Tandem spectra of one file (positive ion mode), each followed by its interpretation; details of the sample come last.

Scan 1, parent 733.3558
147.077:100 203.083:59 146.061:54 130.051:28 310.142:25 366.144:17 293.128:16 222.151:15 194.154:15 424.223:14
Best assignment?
Small ions: 147.077 C5H11N2O3+, 130.051 C5H8NO3+. RT = 5.6 min

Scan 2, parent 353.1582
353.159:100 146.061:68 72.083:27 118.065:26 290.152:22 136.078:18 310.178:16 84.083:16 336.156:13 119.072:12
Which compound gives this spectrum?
Small ions: 136.078 C8H10NO+, 118.065 C8H8N+. RT = 5.7 min

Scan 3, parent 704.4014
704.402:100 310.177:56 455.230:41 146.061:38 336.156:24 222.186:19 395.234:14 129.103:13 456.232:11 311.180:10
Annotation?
Small ions: 129.103 C6H13N2O+. RT = 5.7 min

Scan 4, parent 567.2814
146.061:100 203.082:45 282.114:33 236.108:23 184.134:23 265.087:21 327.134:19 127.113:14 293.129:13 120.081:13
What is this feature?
Best ion formula, uncertain: C30H39N4O7+. RT = 5.7 min.
Peak formulas, by exact mass: 120.081 C8H10N+; 127.113 C8H15O+; 146.061 C9H8NO+; 184.134 C10H18NO2+; 203.082 C11H11N2O2+; 236.108 C16H14NO+; 282.114 C17H16NO3+; 293.129 C18H17N2O2+

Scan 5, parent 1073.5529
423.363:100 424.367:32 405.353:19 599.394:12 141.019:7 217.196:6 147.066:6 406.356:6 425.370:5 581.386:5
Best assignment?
C53H85O22+; most likely C53H84O22 as [M+H]+. No structure assigned. RT = 5.7 min.
Peak formulas, by exact mass: 141.019 C6H5O4+; 147.066 C6H11O4+; 217.196 C16H25+; 405.353 C30H45+; 423.363 C30H47O+; 599.394 C36H55O7+

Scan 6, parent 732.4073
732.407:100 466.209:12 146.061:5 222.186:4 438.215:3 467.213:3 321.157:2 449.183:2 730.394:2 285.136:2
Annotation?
Formula candidates: C38H58N3O11+ (score 0.18, explains 97%). RT = 5.7 min

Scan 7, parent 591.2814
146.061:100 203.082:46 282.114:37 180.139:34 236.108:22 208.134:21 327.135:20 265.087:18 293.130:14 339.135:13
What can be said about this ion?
Best ion formula, uncertain: C32H39N4O7+. RT = 5.8 min.
Peak formulas, by exact mass: 146.061 C9H8NO+; 180.139 C11H18NO+; 203.082 C11H11N2O2+; 208.134 C12H18NO2+; 236.108 C16H14NO+; 282.114 C17H16NO3+; 293.130 C18H17N2O2+; 327.135 C18H19N2O4+; 339.135 C19H19N2O4+

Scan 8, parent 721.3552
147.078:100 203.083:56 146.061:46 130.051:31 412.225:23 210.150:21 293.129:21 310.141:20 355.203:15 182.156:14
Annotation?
Small ions: 130.051 C5H8NO3+. Formula candidates: C36H53N2O13+ (score 0.22, explains 100%). RT = 5.8 min

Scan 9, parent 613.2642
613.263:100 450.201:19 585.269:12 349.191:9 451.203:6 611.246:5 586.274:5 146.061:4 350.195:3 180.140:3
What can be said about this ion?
Formula candidates: C28H41N2O13+ (score 0.18, explains 87%); C32H38N4NaO7+ (score 0.10, explains 85%). RT = 5.8 min

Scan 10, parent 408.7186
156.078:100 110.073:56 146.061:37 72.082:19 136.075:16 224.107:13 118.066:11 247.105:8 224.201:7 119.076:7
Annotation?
Small ions: 118.066 C8H8N+, 72.082 C4H10N+. RT = 5.9 min

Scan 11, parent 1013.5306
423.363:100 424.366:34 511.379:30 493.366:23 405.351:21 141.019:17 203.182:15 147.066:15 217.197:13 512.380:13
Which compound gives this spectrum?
C51H81O20+; most likely C51H80O20 as [M+H]+. No structure assigned. Likely class: Prenol lipids. RT = 5.9 min.
Candidates for C51H80O20 [M+H]+, with the chance of each: CC1OC(OC2C(OC3C(OC4CCC5(C)C(CCC6(C)C5CC=C5C7CC(C)(C)CC(OC=CC(=O)O)C7(C)CCC56C)C4(C)CO)OC(C(=O)O)C(O)C3O)OC(CO)C(O)C2O)C(O)C(O)C1O: 45%; none of these: 55%
Peak formulas, by exact mass: 141.019 C6H5O4+; 147.066 C6H11O4+; 203.182 C15H23+; 217.197 C16H25+; 423.363 C30H47O+; 511.379 C33H51O4+

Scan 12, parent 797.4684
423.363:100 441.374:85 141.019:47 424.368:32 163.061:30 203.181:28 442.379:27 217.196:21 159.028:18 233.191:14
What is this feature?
Tentatively Soyasaponin III, CC1(C)CC(O)C2(C)CCC3(C)C(=CCC4C5(C)CCC(OC6OC(C(=O)O)C(O)C(O)C6OC6OC(CO)C(O)C(O)C6O)C(C)(CO)C5CCC43C)C2C1 or a related isomer (C42H68O14, [M+H]+). Likely class: Prenol lipids. RT = 5.9 min.
Candidates for C42H68O14 [M+H]+, with the chance of each: Soyasaponin III, CC1(C)CC(O)C2(C)CCC3(C)C(=CCC4C5(C)CCC(OC6OC(C(=O)O)C(O)C(O)C6OC6OC(CO)C(O)C(O)C6O)C(C)(CO)C5CCC43C)C2C1: 69%; CC1(C)CC2C3=CCC4C5(C)CCC(OC6OC(C(=O)O)C(O)C(O)C6OC6OC(CO)C(O)C(O)C6O)C(C)(CO)C5CCC4(C)C3(C)CCC2(C)CC1O: 7%; none of these: 24%
Peak formulas, by exact mass: 141.019 C6H5O4+; 163.061 C6H11O5+; 203.181 C15H23+; 217.196 C16H25+; 233.191 C16H25O+; 423.363 C30H47O+; 441.374 C30H49O2+

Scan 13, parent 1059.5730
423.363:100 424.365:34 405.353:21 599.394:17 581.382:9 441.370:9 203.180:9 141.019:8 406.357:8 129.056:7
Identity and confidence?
C53H87O21+; most likely C53H86O21 as [M+H]+. No structure assigned. RT = 5.9 min.
Peak formulas, by exact mass: 129.056 C6H9O3+; 141.019 C6H5O4+; 203.180 C15H23+; 405.353 C30H45+; 423.363 C30H47O+; 599.394 C36H55O7+

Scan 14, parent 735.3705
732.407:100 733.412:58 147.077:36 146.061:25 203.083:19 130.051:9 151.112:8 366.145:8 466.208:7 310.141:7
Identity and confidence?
Small ions: 147.077 C5H11N2O3+, 130.051 C5H8NO3+. RT = 5.9 min

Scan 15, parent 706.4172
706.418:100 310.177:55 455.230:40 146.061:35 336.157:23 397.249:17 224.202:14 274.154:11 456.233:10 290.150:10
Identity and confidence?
No annotation. RT = 5.9 min

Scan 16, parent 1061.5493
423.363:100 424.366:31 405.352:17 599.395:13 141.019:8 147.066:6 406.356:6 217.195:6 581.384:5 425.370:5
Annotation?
C52H85O22+; most likely C52H84O22 as [M+H]+. No structure assigned. RT = 6.0 min.
Peak formulas, by exact mass: 141.019 C6H5O4+; 147.066 C6H11O4+; 217.195 C16H25+; 405.352 C30H45+; 423.363 C30H47O+; 599.395 C36H55O7+

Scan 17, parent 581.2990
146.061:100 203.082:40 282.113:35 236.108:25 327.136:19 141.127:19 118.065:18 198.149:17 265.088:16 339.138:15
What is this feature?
Best ion formula, uncertain: C31H41N4O7+. RT = 6.0 min.
Peak formulas, by exact mass: 118.065 C8H8N+; 146.061 C9H8NO+; 198.149 C11H20NO2+; 203.082 C11H11N2O2+; 236.108 C16H14NO+; 265.088 C17H13O3+; 282.113 C17H16NO3+; 327.136 C18H19N2O4+; 339.138 C19H19N2O4+

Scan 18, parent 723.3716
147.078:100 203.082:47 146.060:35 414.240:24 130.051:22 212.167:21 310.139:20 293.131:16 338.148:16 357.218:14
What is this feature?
Small ions: 130.051 C5H8NO3+. RT = 6.0 min

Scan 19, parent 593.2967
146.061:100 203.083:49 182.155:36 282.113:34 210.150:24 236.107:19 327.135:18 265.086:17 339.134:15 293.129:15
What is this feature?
Best ion formula, uncertain: C32H41N4O7+. RT = 6.1 min.
Peak formulas, by exact mass: 146.061 C9H8NO+; 182.155 C11H20NO+; 203.083 C11H11N2O2+; 210.150 C12H20NO2+; 265.086 C15H11N3O2+•; 293.129 C18H17N2O2+; 327.135 C18H19N2O4+

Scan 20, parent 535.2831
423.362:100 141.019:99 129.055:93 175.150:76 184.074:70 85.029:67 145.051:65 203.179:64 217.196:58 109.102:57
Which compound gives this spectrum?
Small ions: 109.102 C8H13+, 85.029 C4H5O2+. RT = 6.1 min

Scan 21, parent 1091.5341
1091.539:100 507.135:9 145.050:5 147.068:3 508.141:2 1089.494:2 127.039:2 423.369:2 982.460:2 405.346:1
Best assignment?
Tentatively Soyasaponin bg, CC1=C(O)C(=O)CC(OC2CC(C)(C)CC3C4=CCC5C6(C)CCC(OC7OC(C(=O)O)C(O)C(O)C7OC7OC(CO)C(O)C(O)C7OC7OC(C)C(O)C(O)C7O)C(C)(CO)C6CCC5(C)C4(C)CCC23C)O1 or a related isomer (C54H84O21, [M+Na]+). Likely class: Prenol lipids. RT = 6.1 min.
Candidates for C54H84O21 [M+Na]+, with the chance of each: Soyasaponin bg, CC1=C(O)C(=O)CC(OC2CC(C)(C)CC3C4=CCC5C6(C)CCC(OC7OC(C(=O)O)C(O)C(O)C7OC7OC(CO)C(O)C(O)C7OC7OC(C)C(O)C(O)C7O)C(C)(CO)C6CCC5(C)C4(C)CCC23C)O1: 70%; none of these: 30%
Peak formulas, by exact mass: 127.039 C6H7O3+; 145.050 C6H9O4+; 1091.539 precursor

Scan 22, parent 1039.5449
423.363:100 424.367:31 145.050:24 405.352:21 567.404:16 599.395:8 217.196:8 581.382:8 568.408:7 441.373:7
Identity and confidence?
[M+H]+ of C53H82O20; probably 3-Rha(1-2)Ara(1-2)GluA-22-DDMP Soyasaponenol B (NMR), CC1=C(O)C(=O)CC(OC2CC(C)(C)CC3C4=CCC5C6(C)CCC(OC7OC(C(=O)O)C(O)C(O)C7OC7OCC(O)C(O)C7OC7OC(C)C(O)C(O)C7O)C(C)(CO)C6CCC5(C)C4(C)CCC23C)O1 or a near isomer. Likely class: Organooxygen compounds. RT = 6.2 min.
Candidates for C53H82O20 [M+H]+, with the chance of each: 3-Rha(1-2)Ara(1-2)GluA-22-DDMP Soyasaponenol B (NMR), CC1=C(O)C(=O)CC(OC2CC(C)(C)CC3C4=CCC5C6(C)CCC(OC7OC(C(=O)O)C(O)C(O)C7OC7OCC(O)C(O)C7OC7OC(C)C(O)C(O)C7O)C(C)(CO)C6CCC5(C)C4(C)CCC23C)O1: 80%; none of these: 20%
Peak formulas, by exact mass: 145.050 C6H9O4+; 217.196 C16H25+; 405.352 C30H45+; 423.363 C30H47O+; 441.373 C30H49O2+; 599.395 C36H55O7+

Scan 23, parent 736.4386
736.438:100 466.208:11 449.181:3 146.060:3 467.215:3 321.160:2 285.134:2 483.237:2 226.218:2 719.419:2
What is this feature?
Precursor loses NH3 to 719.419. Formula candidates: C34H68NNaO12P+ (score 0.12, explains 100%). RT = 6.2 min

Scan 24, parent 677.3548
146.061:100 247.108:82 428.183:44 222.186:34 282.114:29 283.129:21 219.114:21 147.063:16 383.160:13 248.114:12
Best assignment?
No confident match or formula. RT = 6.2 min

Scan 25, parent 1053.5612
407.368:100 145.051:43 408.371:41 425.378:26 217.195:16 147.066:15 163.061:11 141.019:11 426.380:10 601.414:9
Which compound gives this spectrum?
Tentatively CC1OC(OC2C(OC3C(OC4CCC5(C)C(CCC6(C)C5CC=C5C7CC(C)(C)CC(O)C7(C)CCC56C)C4(C)C)OC(C(=O)O)C(O)C3O)OC(CO)C(O)C2OC2OC(CO)C(O)C(O)C2O)C(O)C(O)C1O or a related isomer (C54H88O22, [M+H-2H2O]+). RT = 6.2 min.
Candidates for C54H88O22 [M+H-2H2O]+, with the chance of each: CC1OC(OC2C(OC3C(OC4CCC5(C)C(CCC6(C)C5CC=C5C7CC(C)(C)CC(O)C7(C)CCC56C)C4(C)C)OC(C(=O)O)C(O)C3O)OC(CO)C(O)C2OC2OC(CO)C(O)C(O)C2O)C(O)C(O)C1O: 8%; CC1OC(OC2C(OC3C(OC4CCC5(C)C(CCC6(C)C5CC=C5C7CC(C)(C)CC(OC8OC(CO)C(O)C(O)C8O)C7(C)CCC56C)C4(C)C)OC(C(=O)O)C(O)C3O)OC(CO)C(O)C2O)C(O)C(O)C1O: 5%; none of these: 87%
Peak formulas, by exact mass: 141.019 C6H5O4+; 145.051 C6H9O4+; 147.066 C6H11O4+; 163.061 C6H11O5+; 407.368 C30H47+; 425.378 C30H49O+; 601.414 C36H57O7+

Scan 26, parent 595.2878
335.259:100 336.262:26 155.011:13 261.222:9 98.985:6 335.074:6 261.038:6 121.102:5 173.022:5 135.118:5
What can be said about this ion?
Likely the lipid LPI 18:3 (C27H47O12P, [M+H]+). RT = 6.3 min.
Peak formulas, by exact mass: 98.985 H4O4P+; 121.102 C9H13+; 135.118 C10H15+; 155.011 C3H8O5P+; 173.022 C3H10O6P+; 261.038 C6H14O9P+; 261.222 C18H29O+; 335.259 C21H35O3+

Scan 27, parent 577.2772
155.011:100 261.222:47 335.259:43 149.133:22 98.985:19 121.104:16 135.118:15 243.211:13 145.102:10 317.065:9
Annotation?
Best ion formula, uncertain: C27H46O11P+. RT = 6.3 min.
Peak formulas, by exact mass: 98.985 H4O4P+; 135.118 C10H15+; 145.102 C11H13+; 149.133 C11H17+; 155.011 C3H8O5P+; 243.211 C18H27+; 261.222 C18H29O+; 317.065 C9H18O10P+; 335.259 C21H35O3+

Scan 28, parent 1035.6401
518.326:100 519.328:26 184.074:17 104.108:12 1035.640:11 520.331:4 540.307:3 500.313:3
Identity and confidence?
Tentatively the lipid LPC 18:3 (C26H48NO7P, [2M+H]+). Another ion of the same compound would help confirm this. RT = 6.5 min.
Peak formulas, by exact mass: 104.108 C5H14NO+; 184.074 C5H15NO4P+; 518.326 C26H49NO7P+; 1035.640 precursor

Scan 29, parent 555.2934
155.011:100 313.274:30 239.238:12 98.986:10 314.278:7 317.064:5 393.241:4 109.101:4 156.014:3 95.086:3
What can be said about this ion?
Likely the lipid LPI 16:0 (C25H49O12P, [M+H-H2O]+). RT = 6.7 min.
Peak formulas, by exact mass: 98.986 H4O4P+; 109.101 C8H13+; 155.011 C3H8O5P+; 239.238 C16H31O+; 313.274 C19H37O3+; 317.064 C9H18O10P+; 393.241 C19H38O6P+

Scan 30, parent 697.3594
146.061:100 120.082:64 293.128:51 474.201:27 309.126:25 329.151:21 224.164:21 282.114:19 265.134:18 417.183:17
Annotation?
Best ion formula, uncertain: C40H49N4O7+. RT = 6.8 min.
Peak formulas, by exact mass: 120.082 C8H10N+; 146.061 C9H8NO+; 224.164 C11H20N4O+•; 265.134 C17H17N2O+; 282.114 C17H16NO3+; 309.126 C18H17N2O3+; 329.151 C18H21N2O4+; 417.183 C25H25N2O4+

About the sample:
Source given for the study: food metagenome
Instrument: maXis
Sample metadata: material: lentil_red
Study: GFOP - subsets - Qemistree
